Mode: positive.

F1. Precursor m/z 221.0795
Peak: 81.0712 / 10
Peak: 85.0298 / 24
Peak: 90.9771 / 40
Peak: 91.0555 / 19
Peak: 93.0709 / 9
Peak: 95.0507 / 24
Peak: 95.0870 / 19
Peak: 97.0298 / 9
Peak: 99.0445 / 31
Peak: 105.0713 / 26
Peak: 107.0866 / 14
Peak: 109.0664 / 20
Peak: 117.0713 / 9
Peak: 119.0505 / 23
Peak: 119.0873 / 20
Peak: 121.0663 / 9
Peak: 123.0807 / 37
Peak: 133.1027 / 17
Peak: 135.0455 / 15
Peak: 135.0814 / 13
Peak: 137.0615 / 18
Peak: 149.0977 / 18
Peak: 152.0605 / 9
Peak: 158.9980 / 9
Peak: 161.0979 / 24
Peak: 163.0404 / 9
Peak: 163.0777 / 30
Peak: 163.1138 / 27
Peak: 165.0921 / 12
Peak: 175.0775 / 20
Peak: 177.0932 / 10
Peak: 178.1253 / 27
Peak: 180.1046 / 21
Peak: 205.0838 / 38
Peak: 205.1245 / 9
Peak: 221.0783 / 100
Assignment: By mass alone: 99.0445 C5H7O2+. Observed at 2.0 min.

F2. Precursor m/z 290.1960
Peak: 99.0455 / 6
Peak: 111.0816 / 2
Peak: 119.0503 / 2
Peak: 123.0442 / 43 = C7H7O2+
Peak: 123.0820 / 4
Peak: 124.0484 / 3
Peak: 127.0762 / 2
Peak: 133.1028 / 2
Peak: 139.0390 / 100 = C7H7O3+
Peak: 140.0439 / 8
Peak: 147.0440 / 14 = C9H7O2+
Peak: 149.0976 / 2
Peak: 151.0403 / 3
Peak: 151.1136 / 5
Peak: 161.0612 / 2
Peak: 165.0545 / 18
Peak: 191.1454 / 5
Peak: 207.0652 / 12
Peak: 209.1536 / 19 = C13H21O2+
Peak: 210.1600 / 5
Peak: 227.1309 / 8
Peak: 227.1675 / 5
Peak: 255.1254 / 3
Peak: 290.1967 / 8 = precursor
Assignment: C14H28NO5+; most likely C14H24O5 as [M+NH4]+. No structure assigned. A better scan would help confirm this. Observed at 2.0 min.

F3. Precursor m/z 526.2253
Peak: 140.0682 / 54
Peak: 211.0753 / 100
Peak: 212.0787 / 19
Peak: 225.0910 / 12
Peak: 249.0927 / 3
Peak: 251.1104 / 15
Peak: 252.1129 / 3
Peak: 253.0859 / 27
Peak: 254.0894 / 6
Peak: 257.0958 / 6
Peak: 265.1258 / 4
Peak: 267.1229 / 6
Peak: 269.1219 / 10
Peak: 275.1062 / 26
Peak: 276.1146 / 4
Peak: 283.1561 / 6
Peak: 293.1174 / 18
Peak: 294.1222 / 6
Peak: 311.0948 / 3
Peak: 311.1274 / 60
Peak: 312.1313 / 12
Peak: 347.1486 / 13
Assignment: C25H36NO11+; most likely C25H32O11 as [M+NH4]+. No structure assigned. Observed at 2.0 min.

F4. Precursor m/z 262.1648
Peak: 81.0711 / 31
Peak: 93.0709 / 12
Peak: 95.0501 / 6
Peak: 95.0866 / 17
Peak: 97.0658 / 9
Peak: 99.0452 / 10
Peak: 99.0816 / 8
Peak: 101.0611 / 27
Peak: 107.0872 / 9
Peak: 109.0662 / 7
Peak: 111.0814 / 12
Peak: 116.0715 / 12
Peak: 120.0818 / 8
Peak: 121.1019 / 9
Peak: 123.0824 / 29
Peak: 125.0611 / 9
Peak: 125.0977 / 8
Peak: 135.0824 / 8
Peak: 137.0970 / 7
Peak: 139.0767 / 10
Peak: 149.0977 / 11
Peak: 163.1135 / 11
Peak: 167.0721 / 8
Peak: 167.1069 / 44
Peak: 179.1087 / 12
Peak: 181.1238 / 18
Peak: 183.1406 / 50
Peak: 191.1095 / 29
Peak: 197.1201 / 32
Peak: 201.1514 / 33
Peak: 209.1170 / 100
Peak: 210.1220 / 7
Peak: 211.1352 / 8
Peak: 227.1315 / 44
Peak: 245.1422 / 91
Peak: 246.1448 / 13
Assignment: C12H24NO5+; most likely C12H20O5 as [M+NH4]+. No structure assigned. Observed at 2.0 min.

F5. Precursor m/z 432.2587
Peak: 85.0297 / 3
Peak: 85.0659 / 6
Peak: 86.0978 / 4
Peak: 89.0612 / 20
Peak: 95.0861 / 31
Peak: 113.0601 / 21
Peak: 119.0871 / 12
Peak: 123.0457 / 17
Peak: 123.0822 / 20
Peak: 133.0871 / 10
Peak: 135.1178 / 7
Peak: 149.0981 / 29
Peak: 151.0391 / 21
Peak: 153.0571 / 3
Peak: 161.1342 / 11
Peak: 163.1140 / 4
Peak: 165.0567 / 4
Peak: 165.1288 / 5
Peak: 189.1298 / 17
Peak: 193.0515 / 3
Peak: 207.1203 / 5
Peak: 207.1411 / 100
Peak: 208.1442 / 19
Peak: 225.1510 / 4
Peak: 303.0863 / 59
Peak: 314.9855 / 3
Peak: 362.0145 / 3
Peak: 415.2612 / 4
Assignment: Ion formula probably C21H38NO8+. The call may need more than this one scan. Some main peaks are unassigned, so the spectrum may be mixed. Observed at 2.0 min.

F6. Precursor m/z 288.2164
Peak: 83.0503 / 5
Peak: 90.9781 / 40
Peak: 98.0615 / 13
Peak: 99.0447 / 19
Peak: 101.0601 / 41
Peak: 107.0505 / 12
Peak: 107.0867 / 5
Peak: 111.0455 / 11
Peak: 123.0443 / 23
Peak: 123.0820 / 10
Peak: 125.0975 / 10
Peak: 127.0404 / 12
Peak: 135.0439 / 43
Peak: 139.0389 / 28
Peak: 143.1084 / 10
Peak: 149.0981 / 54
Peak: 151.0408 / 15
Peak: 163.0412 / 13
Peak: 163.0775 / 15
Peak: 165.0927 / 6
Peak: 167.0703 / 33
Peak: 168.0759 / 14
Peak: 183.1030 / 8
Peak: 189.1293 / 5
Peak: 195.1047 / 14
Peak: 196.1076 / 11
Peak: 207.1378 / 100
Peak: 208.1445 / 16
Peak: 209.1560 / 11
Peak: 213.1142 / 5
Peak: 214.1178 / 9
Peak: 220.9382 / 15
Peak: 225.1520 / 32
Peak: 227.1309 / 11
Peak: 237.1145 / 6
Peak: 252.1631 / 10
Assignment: The ion is C15H30NO4+. Observed at 2.1 min.

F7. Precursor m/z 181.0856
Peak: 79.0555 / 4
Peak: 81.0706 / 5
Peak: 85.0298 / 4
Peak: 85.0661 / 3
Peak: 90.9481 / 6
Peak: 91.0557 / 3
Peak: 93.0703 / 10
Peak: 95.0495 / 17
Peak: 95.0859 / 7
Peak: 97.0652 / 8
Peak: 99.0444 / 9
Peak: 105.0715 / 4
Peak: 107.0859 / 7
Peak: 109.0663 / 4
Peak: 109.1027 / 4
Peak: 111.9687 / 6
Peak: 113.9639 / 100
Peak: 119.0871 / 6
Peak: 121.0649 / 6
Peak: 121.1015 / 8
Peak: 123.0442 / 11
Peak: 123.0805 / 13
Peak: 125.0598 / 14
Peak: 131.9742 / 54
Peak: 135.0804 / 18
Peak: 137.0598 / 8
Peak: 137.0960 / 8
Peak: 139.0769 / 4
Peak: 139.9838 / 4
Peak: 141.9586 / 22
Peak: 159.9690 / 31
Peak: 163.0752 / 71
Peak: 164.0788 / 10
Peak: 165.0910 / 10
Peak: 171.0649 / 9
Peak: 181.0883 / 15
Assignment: Ion formula probably C10H13O3+. Observed at 2.1 min.

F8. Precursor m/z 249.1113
Peak: 85.0662 / 3
Peak: 91.0548 / 2 = C7H7+
Peak: 93.0710 / 2
Peak: 95.0501 / 2 = C6H7O+
Peak: 99.0450 / 3 = C5H7O2+
Peak: 105.0711 / 2
Peak: 107.0866 / 2 = C8H11+
Peak: 109.0662 / 4
Peak: 121.0655 / 3 = C8H9O+
Peak: 123.0814 / 3
Peak: 125.0609 / 2
Peak: 129.0717 / 5
Peak: 131.0856 / 11 = C10H11+
Peak: 133.1027 / 4
Peak: 135.0816 / 2 = C9H11O+
Peak: 157.0668 / 4
Peak: 159.0803 / 16 = C11H11O+
Peak: 160.0850 / 3
Peak: 161.0961 / 7 = C11H13O+
Peak: 169.1242 / 2
Peak: 171.0822 / 5
Peak: 171.1196 / 2
Peak: 173.0984 / 5
Peak: 187.0751 / 17 = C12H11O2+
Peak: 188.0821 / 2
Peak: 189.0907 / 9 = C12H13O2+
Peak: 191.1087 / 4
Peak: 193.0866 / 3 = C11H13O3+
Peak: 204.0811 / 5
Peak: 204.1400 / 2
Peak: 205.0858 / 3 = C12H13O3+
Peak: 209.0789 / 8
Peak: 216.0795 / 2
Peak: 219.1036 / 2
Peak: 231.1016 / 7 = C14H15O3+
Peak: 249.1115 / 100 = precursor
Assignment: The ion is C14H17O4+. A better scan would help confirm this. Observed at 2.1 min.

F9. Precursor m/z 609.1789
Peak: 78.0409 / 2
Peak: 205.0320 / 3 = C5H10NaO7+
Peak: 205.0499 / 16 = C11H9O4+
Peak: 252.8786 / 2
Peak: 265.1464 / 4
Peak: 266.1502 / 7
Peak: 267.0875 / 10 = C13H15O6+
Peak: 281.1394 / 3 = C15H21O5+
Peak: 311.0410 / 2 = C13H11O9+
Peak: 323.1505 / 4 = C17H23O6+
Peak: 373.0996 / 2 = C12H21O13+
Peak: 447.1274 / 2 = C20H24NaO10+
Peak: 609.1765 / 100 = precursor
Assignment: C26H34NaO15+; most likely C26H34O15 as [M+Na]+. No structure assigned. A better scan would help confirm this. Observed at 2.1 min.
Candidates for C26H34O15 [M+Na]+, with the chance of each: COc1cc(C(=O)OCC2OC(OC(CO)C(O)c3cc(OC)c(O)c(OC)c3)C(O)C(O)C2O)cc(OC)c1O (0.18) | COc1cc(C(=O)OCC2OC(Oc3c(OC)cc(C(O)C(O)CO)cc3OC)C(O)C(O)C2O)cc(OC)c1O (in silico) (0.12) | not listed (0.70)

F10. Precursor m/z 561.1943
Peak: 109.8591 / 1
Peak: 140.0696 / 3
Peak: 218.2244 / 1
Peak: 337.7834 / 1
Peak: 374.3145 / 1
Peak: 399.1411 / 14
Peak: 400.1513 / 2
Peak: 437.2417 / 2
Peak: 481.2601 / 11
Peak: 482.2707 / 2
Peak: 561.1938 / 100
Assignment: C26H34NaO12+; most likely C26H34O12 as [M+Na]+. No structure assigned. Observed at 2.2 min.

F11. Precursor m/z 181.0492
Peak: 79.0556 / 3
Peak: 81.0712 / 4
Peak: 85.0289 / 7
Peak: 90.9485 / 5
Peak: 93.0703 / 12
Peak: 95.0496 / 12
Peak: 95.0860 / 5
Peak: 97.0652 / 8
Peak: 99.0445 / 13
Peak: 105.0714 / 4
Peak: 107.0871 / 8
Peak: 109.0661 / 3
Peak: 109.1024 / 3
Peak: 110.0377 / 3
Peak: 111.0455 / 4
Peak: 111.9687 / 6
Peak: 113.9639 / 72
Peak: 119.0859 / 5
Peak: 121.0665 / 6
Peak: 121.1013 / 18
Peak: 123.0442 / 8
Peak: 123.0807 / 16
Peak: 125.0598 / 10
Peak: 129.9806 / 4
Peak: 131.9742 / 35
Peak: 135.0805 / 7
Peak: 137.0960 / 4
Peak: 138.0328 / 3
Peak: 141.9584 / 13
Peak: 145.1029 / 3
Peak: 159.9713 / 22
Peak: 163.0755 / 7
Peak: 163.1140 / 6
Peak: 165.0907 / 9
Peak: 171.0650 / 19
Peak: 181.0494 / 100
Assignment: The ion is C9H9O4+. Some main peaks are unassigned, so the spectrum may be mixed. Observed at 2.2 min.

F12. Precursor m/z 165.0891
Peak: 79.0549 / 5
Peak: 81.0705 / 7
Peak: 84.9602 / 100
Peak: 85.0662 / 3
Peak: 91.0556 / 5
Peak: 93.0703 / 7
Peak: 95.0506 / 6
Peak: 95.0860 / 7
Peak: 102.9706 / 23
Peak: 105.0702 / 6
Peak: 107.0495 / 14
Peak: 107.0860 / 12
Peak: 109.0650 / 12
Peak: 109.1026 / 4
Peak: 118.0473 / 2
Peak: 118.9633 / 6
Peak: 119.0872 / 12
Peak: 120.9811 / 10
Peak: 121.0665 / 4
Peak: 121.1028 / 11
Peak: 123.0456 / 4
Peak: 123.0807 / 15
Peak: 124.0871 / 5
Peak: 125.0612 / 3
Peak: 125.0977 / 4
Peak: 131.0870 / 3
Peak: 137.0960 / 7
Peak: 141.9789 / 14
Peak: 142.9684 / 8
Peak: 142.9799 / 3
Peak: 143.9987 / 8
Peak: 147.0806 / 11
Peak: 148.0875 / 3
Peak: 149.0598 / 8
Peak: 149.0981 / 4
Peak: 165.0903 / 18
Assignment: By mass alone: 124.0871 C6H10N3+, 109.0650 C7H9O+, 107.0495 C7H7O+, 95.0860 C7H11+, 93.0703 C7H9+, 81.0705 C6H9+. Observed at 2.2 min.

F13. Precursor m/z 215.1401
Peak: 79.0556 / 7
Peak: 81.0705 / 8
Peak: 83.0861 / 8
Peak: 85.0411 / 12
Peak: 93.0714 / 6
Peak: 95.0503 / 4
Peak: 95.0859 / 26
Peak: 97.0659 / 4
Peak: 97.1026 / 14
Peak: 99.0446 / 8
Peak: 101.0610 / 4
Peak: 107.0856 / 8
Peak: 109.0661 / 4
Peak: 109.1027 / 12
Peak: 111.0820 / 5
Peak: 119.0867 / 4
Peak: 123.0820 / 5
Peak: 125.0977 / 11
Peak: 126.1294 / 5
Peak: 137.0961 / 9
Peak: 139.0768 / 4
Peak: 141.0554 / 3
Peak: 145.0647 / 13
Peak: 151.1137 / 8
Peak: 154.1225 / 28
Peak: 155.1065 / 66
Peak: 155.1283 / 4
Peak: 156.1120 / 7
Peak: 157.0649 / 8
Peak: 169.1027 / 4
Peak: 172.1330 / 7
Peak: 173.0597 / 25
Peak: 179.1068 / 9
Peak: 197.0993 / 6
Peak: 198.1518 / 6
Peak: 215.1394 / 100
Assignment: By mass alone: 137.0961 C9H13O+, 107.0856 C8H11+, 99.0446 C5H7O2+, 95.0859 C7H11+, 83.0861 C6H11+, 81.0705 C6H9+. Observed at 2.3 min.

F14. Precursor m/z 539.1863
Peak: 91.8781 / 1
Peak: 121.1586 / 1
Peak: 140.0699 / 7
Peak: 151.0390 / 11 = C8H7O3+
Peak: 167.0714 / 2 = C9H11O3+
Peak: 175.0367 / 24 = C8H8NaO3+
Peak: 181.0496 / 28 = C9H9O4+
Peak: 182.0548 / 2
Peak: 267.1598 / 3 = C15H23O4+
Peak: 281.1393 / 5 = C15H21O5+
Peak: 283.1574 / 2
Peak: 329.0889 / 1
Peak: 466.0791 / 1
Peak: 479.1959 / 2
Peak: 539.1876 / 100 = precursor
Assignment: Ion formula probably C27H32NaO10+. Observed at 2.3 min.
Candidates for C27H32O10 [M+Na]+, with the chance of each: COc1cc(C(O)C(CO)Oc2ccc(C(O)C(CO)c3ccc(O)c(OC)c3)cc2OC)ccc1O (0.34) | not listed (0.66)

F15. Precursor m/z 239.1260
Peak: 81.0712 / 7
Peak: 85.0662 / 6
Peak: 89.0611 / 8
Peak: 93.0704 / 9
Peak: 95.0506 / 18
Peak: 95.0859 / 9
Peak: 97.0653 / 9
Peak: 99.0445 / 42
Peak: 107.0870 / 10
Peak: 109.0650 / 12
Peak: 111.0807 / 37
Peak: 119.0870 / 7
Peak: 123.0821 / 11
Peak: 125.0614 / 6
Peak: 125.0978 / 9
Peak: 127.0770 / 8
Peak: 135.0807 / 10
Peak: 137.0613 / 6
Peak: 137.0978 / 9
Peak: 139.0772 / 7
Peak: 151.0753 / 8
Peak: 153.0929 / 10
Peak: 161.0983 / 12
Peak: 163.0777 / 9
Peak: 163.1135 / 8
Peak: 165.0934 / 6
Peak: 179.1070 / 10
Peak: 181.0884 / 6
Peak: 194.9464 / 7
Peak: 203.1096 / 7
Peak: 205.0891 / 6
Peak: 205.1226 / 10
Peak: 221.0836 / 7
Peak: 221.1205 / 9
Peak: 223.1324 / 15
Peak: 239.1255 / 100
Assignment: Ion formula probably C11H20NaO4+. The call may need more than this one scan. Observed at 2.3 min.

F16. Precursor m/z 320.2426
Peak: 85.0660 / 5
Peak: 93.0713 / 5
Peak: 95.0501 / 3
Peak: 95.0866 / 2
Peak: 97.0659 / 3
Peak: 99.0455 / 6
Peak: 99.0815 / 4 = C6H11O+
Peak: 107.0869 / 2
Peak: 109.0663 / 5
Peak: 111.0807 / 100 = C7H11O+
Peak: 112.0843 / 10
Peak: 119.0870 / 2
Peak: 121.1025 / 3
Peak: 123.0818 / 2
Peak: 125.0978 / 18
Peak: 127.0755 / 8 = C7H11O2+
Peak: 139.1133 / 7
Peak: 141.0911 / 9 = C8H13O2+
Peak: 145.1018 / 2
Peak: 147.0430 / 2
Peak: 157.1237 / 2
Peak: 163.1138 / 7
Peak: 179.0709 / 2
Peak: 181.1229 / 11
Peak: 203.1460 / 5
Peak: 209.1566 / 2
Peak: 221.1538 / 32 = C14H21O2+
Peak: 222.1598 / 7
Peak: 239.1639 / 41 = C14H23O3+
Peak: 240.1683 / 10
Peak: 257.1497 / 2
Peak: 257.1745 / 41 = C14H25O4+
Peak: 258.1828 / 7
Peak: 303.1251 / 3
Assignment: C16H34NO5+; most likely C16H30O5 as [M+NH4]+. No structure assigned. Observed at 2.3 min.

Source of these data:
Source given for the study: drinking fountain
MS platform: Q Exactive
Preparation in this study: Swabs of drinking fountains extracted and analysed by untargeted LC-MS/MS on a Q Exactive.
Setting: public drinking fountain
Material: drinking fountain swab
Data set: Wide MS Course Human Habitat Group 5
Accession: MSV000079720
